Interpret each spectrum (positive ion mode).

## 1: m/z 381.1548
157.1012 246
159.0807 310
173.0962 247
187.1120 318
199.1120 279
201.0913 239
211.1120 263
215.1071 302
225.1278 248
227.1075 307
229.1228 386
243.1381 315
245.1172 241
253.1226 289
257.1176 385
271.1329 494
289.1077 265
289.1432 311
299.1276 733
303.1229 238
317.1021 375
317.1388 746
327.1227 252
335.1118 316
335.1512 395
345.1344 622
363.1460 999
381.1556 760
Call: No confident formula. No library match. Retention 4.4 min.

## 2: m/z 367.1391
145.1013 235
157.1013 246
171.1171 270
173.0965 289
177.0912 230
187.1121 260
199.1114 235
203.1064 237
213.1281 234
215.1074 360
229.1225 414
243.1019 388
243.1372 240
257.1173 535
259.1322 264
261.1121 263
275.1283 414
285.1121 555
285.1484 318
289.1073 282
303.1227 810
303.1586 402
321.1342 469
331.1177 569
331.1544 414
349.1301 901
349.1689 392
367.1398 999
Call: Low-mass fragments fit 171.1171 C13H15+, 145.1013 C11H13+. No confident formula. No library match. Retention 4.4 min.

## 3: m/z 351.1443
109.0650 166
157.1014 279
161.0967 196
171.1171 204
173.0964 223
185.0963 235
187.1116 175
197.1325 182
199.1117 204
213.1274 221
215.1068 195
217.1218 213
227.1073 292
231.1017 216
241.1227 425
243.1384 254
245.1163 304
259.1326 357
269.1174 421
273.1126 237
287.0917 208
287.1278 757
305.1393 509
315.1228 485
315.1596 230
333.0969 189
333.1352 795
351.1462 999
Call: Low-mass fragments fit 171.1171 C13H15+, 109.0650 C7H9O+. No confident formula. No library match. Retention 4.4 min.

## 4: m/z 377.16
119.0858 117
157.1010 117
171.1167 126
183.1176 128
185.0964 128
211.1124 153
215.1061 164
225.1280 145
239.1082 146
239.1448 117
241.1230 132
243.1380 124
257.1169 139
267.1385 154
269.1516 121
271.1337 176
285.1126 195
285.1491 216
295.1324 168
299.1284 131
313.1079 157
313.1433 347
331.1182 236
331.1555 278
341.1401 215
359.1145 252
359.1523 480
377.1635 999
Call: Low-mass fragments fit 171.1167 C13H15+, 119.0858 C9H11+. No confident formula. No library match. Retention 4.4 min.

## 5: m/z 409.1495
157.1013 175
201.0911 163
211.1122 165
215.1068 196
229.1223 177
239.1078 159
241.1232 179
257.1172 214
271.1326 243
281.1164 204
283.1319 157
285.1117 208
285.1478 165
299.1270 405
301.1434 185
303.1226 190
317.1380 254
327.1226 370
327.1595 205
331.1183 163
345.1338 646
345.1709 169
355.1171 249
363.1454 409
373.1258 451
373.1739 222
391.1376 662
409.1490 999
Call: No confident formula. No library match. Retention 4.4 min.

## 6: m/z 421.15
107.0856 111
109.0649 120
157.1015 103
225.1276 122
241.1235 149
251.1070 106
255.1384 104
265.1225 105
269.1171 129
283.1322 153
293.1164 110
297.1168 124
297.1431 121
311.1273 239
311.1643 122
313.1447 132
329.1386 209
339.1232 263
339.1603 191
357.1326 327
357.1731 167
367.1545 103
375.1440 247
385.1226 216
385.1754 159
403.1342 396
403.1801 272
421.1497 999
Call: Low-mass fragments fit 109.0649 C7H9O+, 107.0856 C8H11+. No confident formula. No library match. Retention 4.4 min.

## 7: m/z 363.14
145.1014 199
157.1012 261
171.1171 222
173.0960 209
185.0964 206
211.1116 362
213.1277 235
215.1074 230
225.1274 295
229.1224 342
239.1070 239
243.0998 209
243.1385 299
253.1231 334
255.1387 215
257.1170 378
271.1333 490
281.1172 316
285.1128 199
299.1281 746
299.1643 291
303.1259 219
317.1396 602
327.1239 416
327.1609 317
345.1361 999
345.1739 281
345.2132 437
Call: Low-mass fragments fit 171.1171 C13H15+, 145.1014 C11H13+. No confident formula. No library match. Retention 4.4 min.

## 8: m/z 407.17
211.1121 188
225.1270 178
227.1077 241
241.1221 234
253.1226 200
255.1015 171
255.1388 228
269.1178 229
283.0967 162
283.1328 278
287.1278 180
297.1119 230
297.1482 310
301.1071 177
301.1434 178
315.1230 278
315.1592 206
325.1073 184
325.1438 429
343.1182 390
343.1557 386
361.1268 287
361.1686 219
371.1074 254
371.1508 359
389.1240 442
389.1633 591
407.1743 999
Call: No confident formula. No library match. Retention 4.5 min.

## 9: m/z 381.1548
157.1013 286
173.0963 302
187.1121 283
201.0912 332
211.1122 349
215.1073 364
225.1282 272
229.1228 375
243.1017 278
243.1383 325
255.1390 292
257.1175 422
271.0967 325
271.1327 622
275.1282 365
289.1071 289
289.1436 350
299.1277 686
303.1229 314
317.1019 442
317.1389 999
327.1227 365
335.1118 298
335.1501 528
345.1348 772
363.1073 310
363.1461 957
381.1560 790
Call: No confident formula. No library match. Retention 4.5 min.

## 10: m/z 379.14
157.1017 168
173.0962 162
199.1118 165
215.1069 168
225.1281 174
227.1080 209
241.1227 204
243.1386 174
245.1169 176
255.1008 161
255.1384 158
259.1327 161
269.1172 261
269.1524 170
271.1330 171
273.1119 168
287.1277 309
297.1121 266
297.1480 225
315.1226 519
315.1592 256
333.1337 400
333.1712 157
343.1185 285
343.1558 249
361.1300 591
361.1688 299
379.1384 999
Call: No confident formula. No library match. Retention 4.5 min.

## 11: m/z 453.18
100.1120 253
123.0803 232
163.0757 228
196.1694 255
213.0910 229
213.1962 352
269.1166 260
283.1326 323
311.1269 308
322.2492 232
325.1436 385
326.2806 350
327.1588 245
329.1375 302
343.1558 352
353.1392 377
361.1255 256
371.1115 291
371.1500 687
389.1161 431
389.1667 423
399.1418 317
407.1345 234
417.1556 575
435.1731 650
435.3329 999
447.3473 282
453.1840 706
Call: Low-mass fragments fit 123.0803 C8H11O+, 100.1120 C6H14N+. No confident formula. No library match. Retention 4.5 min.

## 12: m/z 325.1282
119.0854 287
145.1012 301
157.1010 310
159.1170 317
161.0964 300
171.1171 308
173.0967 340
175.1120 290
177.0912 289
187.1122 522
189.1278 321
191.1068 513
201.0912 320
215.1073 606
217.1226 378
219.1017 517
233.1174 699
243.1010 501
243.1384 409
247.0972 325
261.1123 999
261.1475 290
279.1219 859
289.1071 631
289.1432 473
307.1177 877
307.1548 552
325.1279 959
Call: Low-mass fragments fit 159.1170 C12H15+, 145.1012 C11H13+, 119.0854 C9H11+. No confident formula. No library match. Retention 4.5 min.

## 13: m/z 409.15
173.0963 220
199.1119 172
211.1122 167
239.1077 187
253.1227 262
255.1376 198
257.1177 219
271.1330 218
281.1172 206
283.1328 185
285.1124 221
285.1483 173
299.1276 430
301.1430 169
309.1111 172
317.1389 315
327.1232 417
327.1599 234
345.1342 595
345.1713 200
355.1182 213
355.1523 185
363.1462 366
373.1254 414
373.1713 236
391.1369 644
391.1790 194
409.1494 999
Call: No confident formula. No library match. Retention 4.5 min.

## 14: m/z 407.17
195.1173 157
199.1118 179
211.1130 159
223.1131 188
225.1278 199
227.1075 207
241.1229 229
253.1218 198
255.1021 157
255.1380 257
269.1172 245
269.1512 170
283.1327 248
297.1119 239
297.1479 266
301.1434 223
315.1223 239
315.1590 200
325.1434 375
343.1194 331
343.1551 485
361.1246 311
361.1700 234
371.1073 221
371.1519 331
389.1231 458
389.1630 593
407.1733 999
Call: No confident formula. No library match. Retention 4.5 min.

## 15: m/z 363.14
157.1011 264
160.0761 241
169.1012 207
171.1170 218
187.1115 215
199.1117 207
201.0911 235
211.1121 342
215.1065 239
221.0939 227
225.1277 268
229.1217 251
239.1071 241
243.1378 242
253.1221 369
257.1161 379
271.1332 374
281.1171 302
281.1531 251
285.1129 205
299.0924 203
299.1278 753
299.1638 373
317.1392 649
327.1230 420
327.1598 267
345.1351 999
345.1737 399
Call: Low-mass fragments fit 171.1170 C13H15+, 169.1012 C13H13+. No confident formula. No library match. Retention 4.5 min.

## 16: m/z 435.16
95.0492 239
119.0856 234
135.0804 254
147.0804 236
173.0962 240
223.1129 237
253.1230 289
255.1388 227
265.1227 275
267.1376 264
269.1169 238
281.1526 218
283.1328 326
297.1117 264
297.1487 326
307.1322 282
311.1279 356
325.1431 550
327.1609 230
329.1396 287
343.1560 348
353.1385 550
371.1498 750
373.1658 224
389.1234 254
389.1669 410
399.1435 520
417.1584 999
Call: Low-mass fragments fit 135.0804 C9H11O+, 119.0856 C9H11+, 95.0492 C6H7O+. No confident formula. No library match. Retention 4.6 min.

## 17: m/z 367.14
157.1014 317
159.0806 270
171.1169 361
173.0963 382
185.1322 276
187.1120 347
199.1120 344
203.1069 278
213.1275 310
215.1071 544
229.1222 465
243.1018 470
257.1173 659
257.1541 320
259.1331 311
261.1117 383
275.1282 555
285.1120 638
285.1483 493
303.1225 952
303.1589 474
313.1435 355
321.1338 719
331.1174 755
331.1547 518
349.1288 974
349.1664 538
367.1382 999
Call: Low-mass fragments fit 171.1169 C13H15+. No confident formula. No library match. Retention 4.6 min.

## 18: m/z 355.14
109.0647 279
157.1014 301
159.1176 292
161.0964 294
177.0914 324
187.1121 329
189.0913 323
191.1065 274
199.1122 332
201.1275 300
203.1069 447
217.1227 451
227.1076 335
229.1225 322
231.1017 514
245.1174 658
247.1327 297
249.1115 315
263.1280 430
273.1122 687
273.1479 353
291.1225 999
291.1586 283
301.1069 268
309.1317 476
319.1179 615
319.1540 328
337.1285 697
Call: Low-mass fragments fit 159.1176 C12H15+, 109.0647 C7H9O+. No confident formula. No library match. Retention 4.6 min.

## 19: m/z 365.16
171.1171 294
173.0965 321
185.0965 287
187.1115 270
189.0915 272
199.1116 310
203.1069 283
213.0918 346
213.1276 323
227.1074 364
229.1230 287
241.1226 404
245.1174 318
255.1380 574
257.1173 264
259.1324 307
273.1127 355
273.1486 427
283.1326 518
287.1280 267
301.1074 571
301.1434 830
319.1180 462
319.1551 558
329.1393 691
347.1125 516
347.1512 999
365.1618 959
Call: Low-mass fragments fit 171.1171 C13H15+. No confident formula. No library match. Retention 4.6 min.

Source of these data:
Source given for the study: environmental samples
Acquired on: Q Exactive
Run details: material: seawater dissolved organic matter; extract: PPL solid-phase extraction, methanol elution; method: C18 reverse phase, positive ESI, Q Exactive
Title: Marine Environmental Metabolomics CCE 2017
